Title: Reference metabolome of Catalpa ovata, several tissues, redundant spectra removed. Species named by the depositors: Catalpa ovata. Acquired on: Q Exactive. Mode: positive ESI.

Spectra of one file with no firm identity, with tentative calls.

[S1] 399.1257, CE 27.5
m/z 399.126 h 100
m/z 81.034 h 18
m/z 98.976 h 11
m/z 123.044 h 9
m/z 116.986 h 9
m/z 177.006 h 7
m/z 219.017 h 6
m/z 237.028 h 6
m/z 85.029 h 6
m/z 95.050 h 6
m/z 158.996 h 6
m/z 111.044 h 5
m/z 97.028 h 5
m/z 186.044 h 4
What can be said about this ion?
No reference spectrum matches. No formula scored well. By mass alone: 123.044 C7H7O2+, 111.044 C6H7O2+, 97.028 C5H5O2+, 95.050 C6H7O+, 85.029 C4H5O2+, 81.034 C5H5O+.

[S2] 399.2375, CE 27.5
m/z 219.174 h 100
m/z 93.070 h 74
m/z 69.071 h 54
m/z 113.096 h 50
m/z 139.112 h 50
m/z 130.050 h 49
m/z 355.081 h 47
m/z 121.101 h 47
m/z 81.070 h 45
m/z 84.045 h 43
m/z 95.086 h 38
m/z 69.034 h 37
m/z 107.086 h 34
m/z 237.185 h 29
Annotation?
Likely formula C21H34O7 ([M+H]+, ion C21H35O7+).
Peak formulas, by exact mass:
- m/z 69.034 C4H5O+
- m/z 69.071 C5H9+
- m/z 81.070 C6H9+
- m/z 93.070 C7H9+
- m/z 95.086 C7H11+
- m/z 107.086 C8H11+
- m/z 113.096 C7H13O+
- m/z 121.101 C9H13+
- m/z 139.112 C9H15O+
- m/z 219.174 C15H23O+
- m/z 237.185 C15H25O2+

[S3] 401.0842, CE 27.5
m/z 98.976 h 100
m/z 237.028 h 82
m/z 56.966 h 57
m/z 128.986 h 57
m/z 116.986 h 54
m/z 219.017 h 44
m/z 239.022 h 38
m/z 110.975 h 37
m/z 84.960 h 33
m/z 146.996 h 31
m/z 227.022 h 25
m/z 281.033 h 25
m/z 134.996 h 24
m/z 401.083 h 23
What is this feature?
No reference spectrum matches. No formula scored well.

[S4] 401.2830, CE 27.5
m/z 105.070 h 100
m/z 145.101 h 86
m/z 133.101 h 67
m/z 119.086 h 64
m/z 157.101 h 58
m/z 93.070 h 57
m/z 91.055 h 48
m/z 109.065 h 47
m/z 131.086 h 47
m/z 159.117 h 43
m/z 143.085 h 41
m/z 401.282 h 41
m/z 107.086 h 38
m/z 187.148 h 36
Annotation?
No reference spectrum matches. Formula candidates: C29H37O+, score 0.86. Under C29H37O+: fragment formulas: 187.148 C14H19+, 159.117 C12H15+, 157.101 C12H13+, 145.101 C11H13+, 143.085 C11H11+, 133.101 C10H13+, 131.086 C10H11+, 119.086 C9H11+, 109.065 C7H9O+, 107.086 C8H11+, 105.070 C8H9+, 93.070 C7H9+, 91.055 C7H7+.

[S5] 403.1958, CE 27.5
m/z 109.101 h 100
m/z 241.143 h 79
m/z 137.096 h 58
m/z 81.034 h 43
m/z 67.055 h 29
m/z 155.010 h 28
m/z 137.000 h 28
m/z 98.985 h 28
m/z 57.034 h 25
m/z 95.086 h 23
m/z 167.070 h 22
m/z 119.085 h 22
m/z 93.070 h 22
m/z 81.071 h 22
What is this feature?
Tentative composition C19H31O9+.
Peak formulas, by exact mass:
- m/z 57.034 C3H5O+
- m/z 67.055 C5H7+
- m/z 81.034 C5H5O+
- m/z 81.071 C6H9+
- m/z 93.070 C7H9+
- m/z 95.086 C7H11+
- m/z 109.101 C8H13+
- m/z 119.085 C9H11+
- m/z 137.096 C9H13O+
- m/z 167.070 C9H11O3+
- m/z 241.143 C13H21O4+

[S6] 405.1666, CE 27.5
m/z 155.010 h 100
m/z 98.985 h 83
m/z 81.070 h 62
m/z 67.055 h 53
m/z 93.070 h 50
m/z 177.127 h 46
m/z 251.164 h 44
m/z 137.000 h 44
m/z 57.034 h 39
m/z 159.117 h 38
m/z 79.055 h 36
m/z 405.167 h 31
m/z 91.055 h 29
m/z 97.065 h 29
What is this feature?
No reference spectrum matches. No formula scored well. By mass alone: 159.117 C12H15+, 97.065 C6H9O+, 93.070 C7H9+, 91.055 C7H7+, 79.055 C6H7+. Often a marker: 91.055 (benzyl or tropylium); isomers are possible.

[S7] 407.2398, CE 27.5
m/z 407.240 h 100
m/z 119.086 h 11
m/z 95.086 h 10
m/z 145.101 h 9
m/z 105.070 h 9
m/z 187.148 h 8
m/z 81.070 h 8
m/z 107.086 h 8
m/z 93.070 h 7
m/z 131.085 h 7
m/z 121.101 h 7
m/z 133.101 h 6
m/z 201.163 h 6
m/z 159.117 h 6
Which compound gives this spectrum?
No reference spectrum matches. No formula scored well. By mass alone: 159.117 C12H15+, 145.101 C11H13+, 133.101 C10H13+, 131.085 C10H11+, 121.101 C9H13+, 119.086 C9H11+, 107.086 C8H11+, 105.070 C8H9+, 95.086 C7H11+, 93.070 C7H9+, 81.070 C6H9+.

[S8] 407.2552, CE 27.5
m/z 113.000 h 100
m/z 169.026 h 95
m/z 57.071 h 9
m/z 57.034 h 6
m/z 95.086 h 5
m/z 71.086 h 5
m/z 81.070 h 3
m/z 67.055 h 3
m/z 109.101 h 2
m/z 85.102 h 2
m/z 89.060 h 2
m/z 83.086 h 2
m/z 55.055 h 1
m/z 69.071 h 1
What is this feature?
Likely formula C20H39O6P ([M+H]+, ion C20H40O6P+).
Possible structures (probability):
- CCCCCCCCCCCCCCCC(=O)OCC1COP(=O)(OC)O1 as [M+H]+ (in silico), p=0.16
- CCCCCCCCCCCCCCCC(=O)OCC(O)COP(=O)(O)OC as [M+H-H2O]+, p=0.09
- none of these, p=0.75
Peak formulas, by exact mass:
- m/z 57.034 C3H5O+
- m/z 57.071 C4H9+
- m/z 71.086 C5H11+
- m/z 95.086 C7H11+
- m/z 113.000 CH6O4P+
- m/z 169.026 C4H10O5P+
